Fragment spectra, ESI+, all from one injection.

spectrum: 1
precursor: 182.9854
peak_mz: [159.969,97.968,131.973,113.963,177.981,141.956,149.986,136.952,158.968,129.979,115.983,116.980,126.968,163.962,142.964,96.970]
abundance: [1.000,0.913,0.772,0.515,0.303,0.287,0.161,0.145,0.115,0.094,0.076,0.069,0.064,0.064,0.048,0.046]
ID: Reads as inorganic or metal-containing ion. Retention time: 10.3 min.

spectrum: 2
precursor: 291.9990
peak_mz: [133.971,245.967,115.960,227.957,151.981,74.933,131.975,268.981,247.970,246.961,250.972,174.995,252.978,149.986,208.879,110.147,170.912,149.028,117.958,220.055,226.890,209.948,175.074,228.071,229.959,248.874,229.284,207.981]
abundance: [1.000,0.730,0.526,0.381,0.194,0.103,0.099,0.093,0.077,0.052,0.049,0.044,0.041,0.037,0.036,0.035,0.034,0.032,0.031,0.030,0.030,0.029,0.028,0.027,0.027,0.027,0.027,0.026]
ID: Reads as inorganic or metal-containing ion. Retention time: 10.3 min.

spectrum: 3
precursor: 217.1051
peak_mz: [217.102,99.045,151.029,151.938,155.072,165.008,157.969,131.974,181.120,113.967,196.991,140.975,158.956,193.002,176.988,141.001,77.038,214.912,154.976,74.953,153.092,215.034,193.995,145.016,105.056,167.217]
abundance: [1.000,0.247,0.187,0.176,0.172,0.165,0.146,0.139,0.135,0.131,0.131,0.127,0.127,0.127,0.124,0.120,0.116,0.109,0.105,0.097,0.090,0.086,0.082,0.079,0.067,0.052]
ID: Low-mass fragments fit 105.056 C4H9O3+, 77.038 C6H5+. No formula scored well. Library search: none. Retention time: 10.3 min.

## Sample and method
Instrument: maXis
Run type: blank
Method: RP C18 LC-MS/MS positive, maXis qTOF
Study: AMG 500 antibiotics 09222016
MassIVE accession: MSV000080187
